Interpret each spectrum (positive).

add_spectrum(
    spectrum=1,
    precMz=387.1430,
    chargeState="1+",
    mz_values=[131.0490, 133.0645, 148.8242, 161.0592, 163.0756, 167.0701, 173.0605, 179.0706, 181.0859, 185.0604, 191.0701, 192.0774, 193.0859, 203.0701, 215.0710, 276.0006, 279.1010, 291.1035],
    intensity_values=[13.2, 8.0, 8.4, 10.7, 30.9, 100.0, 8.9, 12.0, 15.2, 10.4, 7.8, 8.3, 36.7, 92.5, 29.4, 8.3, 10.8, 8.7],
    label=["C9H7O+", "C9H9O+", "", "C10H9O2+", "C10H11O2+", "C9H11O3+", "C11H9O2+", "C10H11O3+", "C10H13O3+", "C12H9O2+", "C11H11O3+", "", "C11H13O3+", "C12H11O3+", "C13H11O3+", "", "C18H15O3+", ""]
)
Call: Ion formula probably C21H23O7+. (p = 0.79). It comes off at 9.1 min.

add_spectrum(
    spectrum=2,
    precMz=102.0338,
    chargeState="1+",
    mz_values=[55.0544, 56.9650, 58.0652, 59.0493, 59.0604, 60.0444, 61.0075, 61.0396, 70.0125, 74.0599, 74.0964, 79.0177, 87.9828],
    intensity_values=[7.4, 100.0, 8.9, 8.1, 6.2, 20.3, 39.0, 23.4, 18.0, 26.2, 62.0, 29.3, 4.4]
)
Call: Unassigned. It comes off at 9.1 min.

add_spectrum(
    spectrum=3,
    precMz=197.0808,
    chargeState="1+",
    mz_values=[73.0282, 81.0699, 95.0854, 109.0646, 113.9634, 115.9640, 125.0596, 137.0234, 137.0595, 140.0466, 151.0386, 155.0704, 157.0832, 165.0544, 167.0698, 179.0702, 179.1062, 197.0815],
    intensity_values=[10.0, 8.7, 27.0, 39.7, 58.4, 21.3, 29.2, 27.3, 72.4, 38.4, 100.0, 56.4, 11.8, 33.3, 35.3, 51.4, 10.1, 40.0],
    label=["C3H5O2+", "C6H9+", "C7H11+", "C7H9O+ (C3H4O3 lost)", "", "", "C7H9O2+ (C3H4O2 lost)", "C7H5O3+ (C3H8O lost)", "C8H9O2+ (C2H4O2 lost)", "C7H8O3+•", "C8H7O3+ (C2H6O lost)", "C8H11O3+ (C2H2O lost)", "", "C9H9O3+ (CH4O lost)", "C9H11O3+ (CH2O lost)", "C10H11O3+ (H2O lost)", "", "C10H13O4+ (precursor)"]
)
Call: C10H13O4+; most likely C10H12O4 as [M+H]+. No structure assigned. (p = 0.74). It comes off at 9.1 min.

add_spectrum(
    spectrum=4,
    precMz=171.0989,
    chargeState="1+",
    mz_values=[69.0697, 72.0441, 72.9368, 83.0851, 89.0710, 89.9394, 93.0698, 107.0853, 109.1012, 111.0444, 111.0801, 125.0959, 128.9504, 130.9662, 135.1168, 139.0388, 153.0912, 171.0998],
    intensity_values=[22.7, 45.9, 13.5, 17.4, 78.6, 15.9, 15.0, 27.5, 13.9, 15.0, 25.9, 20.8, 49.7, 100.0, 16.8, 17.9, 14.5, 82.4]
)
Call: Small ions: 111.0444 C6H7O2+. It comes off at 9.2 min.

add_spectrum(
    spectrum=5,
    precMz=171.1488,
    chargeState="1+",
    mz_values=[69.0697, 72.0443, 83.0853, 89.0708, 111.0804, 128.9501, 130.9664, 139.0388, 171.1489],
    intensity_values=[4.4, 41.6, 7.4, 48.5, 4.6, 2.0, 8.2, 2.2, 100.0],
    label=["C5H9+", "C3H6NO+ (C6H13N lost)", "C6H11+ (C3H8N2O lost)", "C3H9N2O+ (C6H10 lost)", "C7H11O+ (C2H8N2 lost)", "", "", "", "C9H19N2O+ (precursor)"]
)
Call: C9H19N2O+; most likely C9H18N2O as [M+H]+. No structure assigned. (p = 0.90). It comes off at 9.2 min.
Possible structures for C9H18N2O [M+H]+ (probability): 3-Cyclohexyl-1,1-dimethylurea, CN(C)C(=O)NC1CCCCC1 (0.48) | something else (0.52)

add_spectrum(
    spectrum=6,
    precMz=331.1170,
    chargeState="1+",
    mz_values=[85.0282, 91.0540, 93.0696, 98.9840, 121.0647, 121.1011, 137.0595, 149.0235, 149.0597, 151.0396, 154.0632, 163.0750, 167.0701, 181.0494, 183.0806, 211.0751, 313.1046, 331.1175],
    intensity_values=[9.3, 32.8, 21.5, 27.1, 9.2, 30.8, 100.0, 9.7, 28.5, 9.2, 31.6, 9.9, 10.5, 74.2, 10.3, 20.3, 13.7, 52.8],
    label=["C4H5O2+", "C7H7+", "C7H9+", "", "C8H9O+", "C9H13+", "C8H9O2+", "C8H5O3+", "C9H9O2+", "C8H7O3+", "C8H10O3+•", "C10H11O2+", "C9H11O3+", "C9H9O4+", "C13H11O+", "C14H11O2+", "", "C18H19O6+ (precursor)"]
)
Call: C18H19O6+; most likely C18H18O6 as [M+H]+. No structure assigned. (p = 0.88). It comes off at 9.2 min.

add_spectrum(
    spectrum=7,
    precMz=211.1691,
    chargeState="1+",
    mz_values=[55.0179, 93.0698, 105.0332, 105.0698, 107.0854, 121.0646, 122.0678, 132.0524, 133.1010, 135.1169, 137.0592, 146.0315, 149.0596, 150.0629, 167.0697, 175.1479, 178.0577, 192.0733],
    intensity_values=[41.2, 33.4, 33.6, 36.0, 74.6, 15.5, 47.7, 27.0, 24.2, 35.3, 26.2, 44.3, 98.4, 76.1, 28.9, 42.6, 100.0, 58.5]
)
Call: Ion formula probably C13H23O2+. Much of the strong signal is not assigned to this ion. It comes off at 9.2 min.

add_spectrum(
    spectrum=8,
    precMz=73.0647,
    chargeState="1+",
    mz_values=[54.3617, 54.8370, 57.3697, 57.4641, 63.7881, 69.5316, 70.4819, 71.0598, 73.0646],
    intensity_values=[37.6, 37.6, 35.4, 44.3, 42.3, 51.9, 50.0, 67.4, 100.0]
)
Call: Ion formula C4H9O+; adduct and structure open. This scan alone may not settle the call. It comes off at 9.3 min.

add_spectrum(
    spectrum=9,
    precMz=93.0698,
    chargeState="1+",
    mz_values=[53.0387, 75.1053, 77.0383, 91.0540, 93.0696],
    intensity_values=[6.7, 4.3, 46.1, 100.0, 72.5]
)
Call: Ion formula C7H9+; adduct and structure open. It comes off at 9.3 min.

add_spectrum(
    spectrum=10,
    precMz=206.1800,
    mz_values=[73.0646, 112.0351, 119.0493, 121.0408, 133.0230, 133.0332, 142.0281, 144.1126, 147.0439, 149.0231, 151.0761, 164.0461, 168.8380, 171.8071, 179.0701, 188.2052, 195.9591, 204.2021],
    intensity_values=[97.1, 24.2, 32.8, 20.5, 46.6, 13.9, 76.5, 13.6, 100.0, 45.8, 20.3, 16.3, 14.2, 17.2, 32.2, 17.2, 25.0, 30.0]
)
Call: No confident match or formula. It comes off at 9.3 min.

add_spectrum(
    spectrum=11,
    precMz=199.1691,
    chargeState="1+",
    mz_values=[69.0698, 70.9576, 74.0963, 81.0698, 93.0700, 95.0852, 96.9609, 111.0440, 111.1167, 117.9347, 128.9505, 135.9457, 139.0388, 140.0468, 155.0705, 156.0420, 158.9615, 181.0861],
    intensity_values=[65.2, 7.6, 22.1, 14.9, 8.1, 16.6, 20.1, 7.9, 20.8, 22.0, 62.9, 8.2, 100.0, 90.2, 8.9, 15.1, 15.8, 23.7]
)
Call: C12H23O2+; most likely C12H22O2 as [M+H]+. No structure assigned. Much of the strong signal is not assigned to this ion. It comes off at 9.3 min.

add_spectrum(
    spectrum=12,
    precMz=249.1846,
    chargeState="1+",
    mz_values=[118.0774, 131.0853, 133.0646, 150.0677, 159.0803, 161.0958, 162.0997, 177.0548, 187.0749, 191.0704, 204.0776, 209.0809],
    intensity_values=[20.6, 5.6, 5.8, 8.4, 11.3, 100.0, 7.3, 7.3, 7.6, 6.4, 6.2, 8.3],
    label=["C9H10+•", "C10H11+", "C9H9O+", "", "", "C11H13O+ (C5H12O lost)", "", "", "", "", "", ""]
)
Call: C16H25O2+; most likely C16H24O2 as [M+H]+. No structure assigned. (p = 0.74). It comes off at 9.3 min.

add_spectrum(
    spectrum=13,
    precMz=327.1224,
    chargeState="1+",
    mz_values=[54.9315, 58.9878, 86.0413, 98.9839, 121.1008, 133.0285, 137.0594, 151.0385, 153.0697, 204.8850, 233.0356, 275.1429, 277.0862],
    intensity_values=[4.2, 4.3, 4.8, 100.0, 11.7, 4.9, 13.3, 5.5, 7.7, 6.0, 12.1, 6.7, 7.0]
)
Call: Ion formula probably C19H19O5+. This scan alone may not settle the call. Much of the strong signal is not assigned to this ion. It comes off at 9.3 min.

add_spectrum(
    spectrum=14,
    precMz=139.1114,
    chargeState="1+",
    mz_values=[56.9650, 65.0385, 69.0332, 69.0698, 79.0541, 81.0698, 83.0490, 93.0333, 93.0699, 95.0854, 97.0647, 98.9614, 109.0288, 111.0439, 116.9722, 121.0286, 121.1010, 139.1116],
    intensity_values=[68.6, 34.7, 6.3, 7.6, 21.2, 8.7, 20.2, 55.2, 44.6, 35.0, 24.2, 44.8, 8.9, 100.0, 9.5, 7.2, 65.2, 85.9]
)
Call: Ion formula C9H15O+; adduct and structure open. It comes off at 9.4 min.

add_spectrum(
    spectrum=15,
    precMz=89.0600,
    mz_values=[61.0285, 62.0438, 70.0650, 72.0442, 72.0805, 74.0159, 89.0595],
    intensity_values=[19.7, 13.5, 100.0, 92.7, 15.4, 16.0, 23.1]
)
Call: Precursor loses C2H4 to 61.0285. Small ions: 61.0285 C2H5O2+. It comes off at 9.4 min.

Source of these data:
Listed for the study as a whole: Bacteria, Fungi
MS platform: Q Exactive Plus
Preparation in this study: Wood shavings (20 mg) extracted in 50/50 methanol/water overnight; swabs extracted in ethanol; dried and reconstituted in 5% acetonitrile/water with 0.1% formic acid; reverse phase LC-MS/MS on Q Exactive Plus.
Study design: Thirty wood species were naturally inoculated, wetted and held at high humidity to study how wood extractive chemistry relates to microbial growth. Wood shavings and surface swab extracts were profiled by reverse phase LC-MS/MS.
Method: reverse phase LC-MS/MS, Q Exactive Plus
Extract: 50% methanol soak
Material: wood shavings extract
Title: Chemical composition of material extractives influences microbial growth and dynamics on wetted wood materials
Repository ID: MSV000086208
